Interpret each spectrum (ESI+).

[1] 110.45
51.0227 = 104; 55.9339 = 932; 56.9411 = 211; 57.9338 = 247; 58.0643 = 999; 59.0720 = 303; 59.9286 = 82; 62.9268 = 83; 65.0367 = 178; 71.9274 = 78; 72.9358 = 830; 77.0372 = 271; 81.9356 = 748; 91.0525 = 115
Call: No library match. No formula scored well. RT 12.8 min.

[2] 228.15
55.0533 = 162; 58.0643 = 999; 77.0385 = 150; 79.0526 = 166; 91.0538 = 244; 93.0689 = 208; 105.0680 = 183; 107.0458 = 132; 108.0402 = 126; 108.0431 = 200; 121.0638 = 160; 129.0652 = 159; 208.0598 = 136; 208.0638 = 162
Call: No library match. No formula scored well. Small ions: 77.0385 C6H5+. RT 12.8 min.

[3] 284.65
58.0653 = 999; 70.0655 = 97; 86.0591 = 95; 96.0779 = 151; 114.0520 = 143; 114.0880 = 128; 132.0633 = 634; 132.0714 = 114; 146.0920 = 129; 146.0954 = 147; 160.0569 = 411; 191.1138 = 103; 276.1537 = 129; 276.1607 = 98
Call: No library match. No formula scored well. Small ions: 70.0655 C4H8N+, 58.0653 C3H8N+. RT 12.8 min.

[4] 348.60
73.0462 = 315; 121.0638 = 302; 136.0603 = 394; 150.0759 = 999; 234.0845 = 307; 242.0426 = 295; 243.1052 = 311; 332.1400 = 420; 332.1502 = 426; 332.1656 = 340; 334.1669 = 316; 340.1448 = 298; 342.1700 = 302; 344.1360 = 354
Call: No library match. No formula scored well. RT 12.8 min.

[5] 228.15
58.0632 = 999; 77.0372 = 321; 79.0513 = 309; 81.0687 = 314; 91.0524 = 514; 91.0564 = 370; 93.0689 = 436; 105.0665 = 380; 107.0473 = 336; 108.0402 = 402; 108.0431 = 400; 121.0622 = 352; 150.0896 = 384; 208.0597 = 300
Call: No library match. No formula scored well. RT 12.9 min.

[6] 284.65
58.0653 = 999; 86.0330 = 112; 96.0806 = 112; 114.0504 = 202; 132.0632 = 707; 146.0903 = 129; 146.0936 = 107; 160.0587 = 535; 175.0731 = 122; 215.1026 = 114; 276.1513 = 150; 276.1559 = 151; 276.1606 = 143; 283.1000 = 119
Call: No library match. No formula scored well. Small ions: 58.0653 C3H8N+. RT 12.9 min.

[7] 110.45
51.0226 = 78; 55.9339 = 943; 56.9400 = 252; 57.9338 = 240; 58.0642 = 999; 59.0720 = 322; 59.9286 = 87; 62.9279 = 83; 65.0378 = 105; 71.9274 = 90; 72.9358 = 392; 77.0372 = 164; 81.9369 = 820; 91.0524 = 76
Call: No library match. No formula scored well. RT 12.9 min.

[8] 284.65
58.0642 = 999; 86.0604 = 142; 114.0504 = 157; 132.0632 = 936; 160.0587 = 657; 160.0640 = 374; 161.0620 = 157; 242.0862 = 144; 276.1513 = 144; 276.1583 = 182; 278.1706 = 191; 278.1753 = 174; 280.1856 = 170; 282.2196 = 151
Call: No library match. No formula scored well. RT 12.9 min.

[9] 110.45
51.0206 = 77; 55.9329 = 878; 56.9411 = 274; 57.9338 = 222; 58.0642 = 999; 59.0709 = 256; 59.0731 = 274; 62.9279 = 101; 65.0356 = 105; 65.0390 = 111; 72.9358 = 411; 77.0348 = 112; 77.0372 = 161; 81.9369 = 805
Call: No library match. No formula scored well. RT 12.9 min.

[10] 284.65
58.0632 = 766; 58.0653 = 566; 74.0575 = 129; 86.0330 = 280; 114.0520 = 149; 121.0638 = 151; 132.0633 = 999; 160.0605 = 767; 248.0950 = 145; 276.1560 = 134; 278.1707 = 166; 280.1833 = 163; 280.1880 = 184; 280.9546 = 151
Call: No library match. No formula scored well. Small ions: 58.0653 C3H8N+. RT 12.9 min.

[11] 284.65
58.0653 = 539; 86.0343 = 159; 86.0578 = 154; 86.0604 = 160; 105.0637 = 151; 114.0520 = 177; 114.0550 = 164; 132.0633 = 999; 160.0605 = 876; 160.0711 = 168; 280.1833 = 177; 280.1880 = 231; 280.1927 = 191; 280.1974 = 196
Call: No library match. No formula scored well. Small ions: 58.0653 C3H8N+. RT 12.9 min.

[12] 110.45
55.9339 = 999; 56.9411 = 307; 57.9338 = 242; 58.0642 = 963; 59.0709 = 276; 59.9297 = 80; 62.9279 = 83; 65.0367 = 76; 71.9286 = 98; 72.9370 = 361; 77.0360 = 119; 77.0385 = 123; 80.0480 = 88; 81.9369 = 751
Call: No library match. No formula scored well. RT 12.9 min.

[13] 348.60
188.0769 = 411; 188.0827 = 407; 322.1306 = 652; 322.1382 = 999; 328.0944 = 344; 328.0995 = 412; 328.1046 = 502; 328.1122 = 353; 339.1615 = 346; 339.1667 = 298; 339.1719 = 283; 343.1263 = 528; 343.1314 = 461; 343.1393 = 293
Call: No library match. No formula scored well. RT 12.9 min.

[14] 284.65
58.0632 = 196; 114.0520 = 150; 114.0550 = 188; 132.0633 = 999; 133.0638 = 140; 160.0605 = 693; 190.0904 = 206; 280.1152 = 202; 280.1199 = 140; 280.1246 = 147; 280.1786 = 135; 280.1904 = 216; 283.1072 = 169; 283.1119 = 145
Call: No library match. No formula scored well. RT 12.9 min.

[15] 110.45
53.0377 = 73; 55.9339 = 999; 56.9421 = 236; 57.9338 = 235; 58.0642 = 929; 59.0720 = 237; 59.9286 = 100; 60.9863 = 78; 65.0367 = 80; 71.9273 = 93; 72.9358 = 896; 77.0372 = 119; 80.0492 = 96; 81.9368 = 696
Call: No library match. No formula scored well. RT 12.9 min.

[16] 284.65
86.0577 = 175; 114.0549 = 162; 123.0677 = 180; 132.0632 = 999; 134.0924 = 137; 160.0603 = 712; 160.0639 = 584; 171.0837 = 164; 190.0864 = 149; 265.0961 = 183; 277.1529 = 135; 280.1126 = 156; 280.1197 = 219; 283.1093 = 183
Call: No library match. No formula scored well. RT 12.9 min.

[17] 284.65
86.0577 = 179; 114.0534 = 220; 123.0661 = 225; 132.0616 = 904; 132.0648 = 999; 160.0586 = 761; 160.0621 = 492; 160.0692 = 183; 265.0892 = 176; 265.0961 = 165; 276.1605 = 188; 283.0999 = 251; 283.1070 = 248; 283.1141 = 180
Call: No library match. No formula scored well. RT 12.9 min.

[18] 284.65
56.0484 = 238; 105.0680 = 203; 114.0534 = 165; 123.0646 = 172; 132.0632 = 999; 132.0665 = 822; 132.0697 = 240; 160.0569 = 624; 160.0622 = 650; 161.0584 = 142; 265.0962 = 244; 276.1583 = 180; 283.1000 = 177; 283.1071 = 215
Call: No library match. No formula scored well. RT 12.9 min.

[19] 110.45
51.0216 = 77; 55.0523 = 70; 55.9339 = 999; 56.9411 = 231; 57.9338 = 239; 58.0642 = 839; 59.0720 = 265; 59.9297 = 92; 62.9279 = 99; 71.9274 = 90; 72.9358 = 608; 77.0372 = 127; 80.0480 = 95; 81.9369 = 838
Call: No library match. No formula scored well. RT 13.0 min.

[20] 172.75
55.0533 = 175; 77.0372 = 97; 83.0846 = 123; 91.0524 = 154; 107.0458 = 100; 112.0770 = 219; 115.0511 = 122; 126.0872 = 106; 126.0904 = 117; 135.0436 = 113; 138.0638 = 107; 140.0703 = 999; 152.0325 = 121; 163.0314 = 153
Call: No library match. No formula scored well. RT 13.0 min.

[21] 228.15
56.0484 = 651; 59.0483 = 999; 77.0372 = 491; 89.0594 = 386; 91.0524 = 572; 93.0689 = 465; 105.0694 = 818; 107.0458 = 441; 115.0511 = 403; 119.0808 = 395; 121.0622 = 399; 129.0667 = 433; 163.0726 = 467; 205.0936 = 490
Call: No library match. No formula scored well. RT 13.0 min.

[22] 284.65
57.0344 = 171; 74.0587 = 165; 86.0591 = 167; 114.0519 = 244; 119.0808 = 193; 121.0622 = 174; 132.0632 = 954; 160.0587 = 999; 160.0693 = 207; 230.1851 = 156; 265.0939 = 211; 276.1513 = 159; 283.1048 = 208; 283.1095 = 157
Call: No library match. No formula scored well. RT 13.0 min.

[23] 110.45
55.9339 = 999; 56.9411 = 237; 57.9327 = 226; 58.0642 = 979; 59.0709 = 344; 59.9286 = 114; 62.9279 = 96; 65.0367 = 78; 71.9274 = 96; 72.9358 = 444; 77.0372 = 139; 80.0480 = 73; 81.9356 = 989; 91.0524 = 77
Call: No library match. No formula scored well. RT 13.0 min.

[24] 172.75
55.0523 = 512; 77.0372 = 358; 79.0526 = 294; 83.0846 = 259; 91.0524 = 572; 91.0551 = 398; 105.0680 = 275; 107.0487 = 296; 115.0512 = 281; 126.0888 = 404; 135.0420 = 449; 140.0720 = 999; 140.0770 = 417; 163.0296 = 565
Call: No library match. No formula scored well. RT 13.0 min.

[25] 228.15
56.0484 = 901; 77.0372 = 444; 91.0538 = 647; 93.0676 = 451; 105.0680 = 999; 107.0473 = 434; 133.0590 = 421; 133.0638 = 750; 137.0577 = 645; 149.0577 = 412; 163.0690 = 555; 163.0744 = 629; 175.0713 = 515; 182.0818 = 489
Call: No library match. No formula scored well. RT 13.0 min.

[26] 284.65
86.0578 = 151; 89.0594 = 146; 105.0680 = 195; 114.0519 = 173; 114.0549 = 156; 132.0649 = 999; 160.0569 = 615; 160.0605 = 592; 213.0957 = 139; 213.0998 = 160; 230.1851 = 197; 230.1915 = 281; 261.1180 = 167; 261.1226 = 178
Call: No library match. No formula scored well. RT 13.0 min.

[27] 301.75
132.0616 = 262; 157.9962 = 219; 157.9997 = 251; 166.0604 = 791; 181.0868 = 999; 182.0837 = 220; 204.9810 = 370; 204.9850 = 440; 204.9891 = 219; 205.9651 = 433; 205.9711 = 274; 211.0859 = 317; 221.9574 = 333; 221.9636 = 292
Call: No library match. No formula scored well. RT 13.0 min.

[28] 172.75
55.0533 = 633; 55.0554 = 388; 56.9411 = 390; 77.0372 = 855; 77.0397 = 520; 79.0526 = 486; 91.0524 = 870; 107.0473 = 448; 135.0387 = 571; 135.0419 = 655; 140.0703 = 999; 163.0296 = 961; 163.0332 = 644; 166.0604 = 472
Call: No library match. No formula scored well. RT 13.0 min.

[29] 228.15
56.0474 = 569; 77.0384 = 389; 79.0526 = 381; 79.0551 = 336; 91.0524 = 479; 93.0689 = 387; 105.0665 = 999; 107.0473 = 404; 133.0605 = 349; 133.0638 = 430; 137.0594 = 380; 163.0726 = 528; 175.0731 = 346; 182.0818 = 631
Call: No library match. No formula scored well. Small ions: 77.0384 C6H5+. RT 13.0 min.

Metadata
Study organism: Water
Material: river water passive sampler extract
Method: in-house method, reversed-phase LC-HRMS
Tags: Network
